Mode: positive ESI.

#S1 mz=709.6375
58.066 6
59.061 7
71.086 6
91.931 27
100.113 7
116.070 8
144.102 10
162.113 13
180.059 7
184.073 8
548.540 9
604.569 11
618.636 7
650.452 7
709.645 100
Fragments with one fitting formula: 116.070 C5H10NO2+, 100.113 C6H14N+, 71.086 C5H11+, 59.061 C2H7N2+, 58.066 C3H8N+. tR 751 s.

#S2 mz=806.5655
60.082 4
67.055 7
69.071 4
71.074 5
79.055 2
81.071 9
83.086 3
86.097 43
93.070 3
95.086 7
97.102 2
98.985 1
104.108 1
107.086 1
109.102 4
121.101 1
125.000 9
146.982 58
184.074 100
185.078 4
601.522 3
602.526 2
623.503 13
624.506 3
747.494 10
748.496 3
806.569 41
Tentative composition C44H82NNaO8P+. This scan alone may not settle the call. (p = 0.68). tR 751 s.

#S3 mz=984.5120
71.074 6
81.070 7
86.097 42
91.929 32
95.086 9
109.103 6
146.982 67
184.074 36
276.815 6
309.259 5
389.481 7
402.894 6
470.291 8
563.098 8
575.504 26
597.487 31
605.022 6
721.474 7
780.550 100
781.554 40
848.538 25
Fragments with one fitting formula: 109.103 C8H13+, 95.086 C7H11+, 86.097 C5H12N+, 81.070 C6H9+. tR 753 s.

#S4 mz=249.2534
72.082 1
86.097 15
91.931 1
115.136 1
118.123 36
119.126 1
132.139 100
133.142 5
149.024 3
Fragments with one fitting formula: 132.139 C7H18NO+, 118.123 C6H16NO+. tR 758 s.

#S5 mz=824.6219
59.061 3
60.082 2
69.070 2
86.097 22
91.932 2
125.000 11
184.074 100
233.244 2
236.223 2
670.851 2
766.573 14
Tentative composition C47H87NO8P+. This scan alone may not settle the call. (p = 0.87). tR 759 s.

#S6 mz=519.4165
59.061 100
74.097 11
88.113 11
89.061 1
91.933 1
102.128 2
Candidate ion formulas, none certain: C31H55N2O4+ (94% of fragment height). If right, neutral C31H54N2O4, [M+H]+. Fragments with one fitting formula: 88.113 C5H14N+, 74.097 C4H12N+, 59.061 C2H7N2+. tR 762 s.

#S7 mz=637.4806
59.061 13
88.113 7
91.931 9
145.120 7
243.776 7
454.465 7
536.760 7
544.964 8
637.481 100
The ion is C39H66NaO5+. Another ion of the same compound would help confirm this. tR 764 s.

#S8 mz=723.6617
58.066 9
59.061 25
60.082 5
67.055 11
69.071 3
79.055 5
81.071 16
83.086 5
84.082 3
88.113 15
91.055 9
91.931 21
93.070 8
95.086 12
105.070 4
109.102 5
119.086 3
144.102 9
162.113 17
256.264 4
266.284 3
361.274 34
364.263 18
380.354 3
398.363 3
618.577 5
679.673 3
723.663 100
Fragments with one fitting formula: 95.086 C7H11+, 93.070 C7H9+, 91.055 C7H7+, 88.113 C5H14N+, 81.071 C6H9+, 67.055 C5H7+, 59.061 C2H7N2+, 58.066 C3H8N+. tR 765 s.

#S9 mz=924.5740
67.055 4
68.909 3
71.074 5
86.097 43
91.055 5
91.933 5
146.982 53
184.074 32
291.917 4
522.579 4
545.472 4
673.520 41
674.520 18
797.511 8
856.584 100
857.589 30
Fragments with one fitting formula: 91.055 C7H7+, 86.097 C5H12N+. tR 767 s.

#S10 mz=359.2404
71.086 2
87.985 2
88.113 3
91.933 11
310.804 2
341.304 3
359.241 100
The ion is C17H36NaO6+. Another ion of the same compound would help confirm this. tR 769 s.

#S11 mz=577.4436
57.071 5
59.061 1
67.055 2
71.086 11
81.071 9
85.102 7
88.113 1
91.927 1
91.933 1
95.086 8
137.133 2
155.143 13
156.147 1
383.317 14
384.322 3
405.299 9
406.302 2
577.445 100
Tentative composition C33H62NaO6+. tR 776 s.

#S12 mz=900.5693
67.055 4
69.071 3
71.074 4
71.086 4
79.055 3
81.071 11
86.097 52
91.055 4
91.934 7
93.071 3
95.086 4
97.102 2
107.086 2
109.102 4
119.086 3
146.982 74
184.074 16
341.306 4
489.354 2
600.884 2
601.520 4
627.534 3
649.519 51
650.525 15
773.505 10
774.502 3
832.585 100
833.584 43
Fragments with one fitting formula: 86.097 C5H12N+, 81.071 C6H9+. tR 777 s.

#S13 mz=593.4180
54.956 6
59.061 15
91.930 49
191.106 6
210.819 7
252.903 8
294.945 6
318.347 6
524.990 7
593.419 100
The ion is C33H62KO6+. Another ion of the same compound would help confirm this. tR 777 s.

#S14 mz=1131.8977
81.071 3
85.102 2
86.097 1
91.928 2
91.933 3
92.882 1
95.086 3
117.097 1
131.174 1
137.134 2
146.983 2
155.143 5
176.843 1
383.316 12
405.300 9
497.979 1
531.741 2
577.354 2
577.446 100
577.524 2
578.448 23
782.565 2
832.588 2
Tentative composition C66H124NaO12+. Some main peaks are unassigned, so the spectrum may be mixed. tR 778 s.

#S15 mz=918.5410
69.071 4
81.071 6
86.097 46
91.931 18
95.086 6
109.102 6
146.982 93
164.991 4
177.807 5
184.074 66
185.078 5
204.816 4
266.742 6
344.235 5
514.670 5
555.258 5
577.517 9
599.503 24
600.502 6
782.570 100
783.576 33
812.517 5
Fragments with one fitting formula: 109.102 C8H13+, 95.086 C7H11+, 86.097 C5H12N+, 81.071 C6H9+. tR 780 s.

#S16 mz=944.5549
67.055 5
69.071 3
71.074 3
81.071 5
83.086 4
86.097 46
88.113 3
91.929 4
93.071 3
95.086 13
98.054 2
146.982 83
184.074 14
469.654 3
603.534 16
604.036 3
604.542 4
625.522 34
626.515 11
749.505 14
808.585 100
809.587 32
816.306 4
Fragments with one fitting formula: 95.086 C7H11+, 86.097 C5H12N+, 67.055 C5H7+. tR 784 s.

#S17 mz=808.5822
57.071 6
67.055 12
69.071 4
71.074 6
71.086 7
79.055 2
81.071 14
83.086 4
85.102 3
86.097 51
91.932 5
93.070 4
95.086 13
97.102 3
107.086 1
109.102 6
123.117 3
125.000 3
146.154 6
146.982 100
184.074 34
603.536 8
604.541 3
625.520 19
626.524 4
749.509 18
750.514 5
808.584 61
Tentative composition C44H84NNaO8P+. Likely class: Glycerophospholipids. (p = 0.77). tR 785 s.

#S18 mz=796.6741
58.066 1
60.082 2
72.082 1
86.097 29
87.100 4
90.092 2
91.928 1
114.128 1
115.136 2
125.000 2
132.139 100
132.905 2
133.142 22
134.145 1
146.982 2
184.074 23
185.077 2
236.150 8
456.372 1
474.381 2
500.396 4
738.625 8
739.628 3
Fragments with one fitting formula: 132.139 C7H18NO+, 86.097 C5H12N+. tR 787 s.

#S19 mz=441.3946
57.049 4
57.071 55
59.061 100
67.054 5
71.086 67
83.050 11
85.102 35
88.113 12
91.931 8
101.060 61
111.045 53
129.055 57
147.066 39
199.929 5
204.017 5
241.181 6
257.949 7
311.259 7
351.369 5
Likely formula C27H52O4 ([M+H]+, ion C27H53O4+). Likely class: Fatty Acyls. (p = 0.90). tR 801 s.
Chance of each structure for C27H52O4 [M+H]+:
  CCCCCCCCCCCCCOC(=O)CCCCC(=O)OCCCCCCCC (in silico) 0.14
  other 0.86

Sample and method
Organism or sample type: Homo sapiens
MS platform: Q-Exactive
Study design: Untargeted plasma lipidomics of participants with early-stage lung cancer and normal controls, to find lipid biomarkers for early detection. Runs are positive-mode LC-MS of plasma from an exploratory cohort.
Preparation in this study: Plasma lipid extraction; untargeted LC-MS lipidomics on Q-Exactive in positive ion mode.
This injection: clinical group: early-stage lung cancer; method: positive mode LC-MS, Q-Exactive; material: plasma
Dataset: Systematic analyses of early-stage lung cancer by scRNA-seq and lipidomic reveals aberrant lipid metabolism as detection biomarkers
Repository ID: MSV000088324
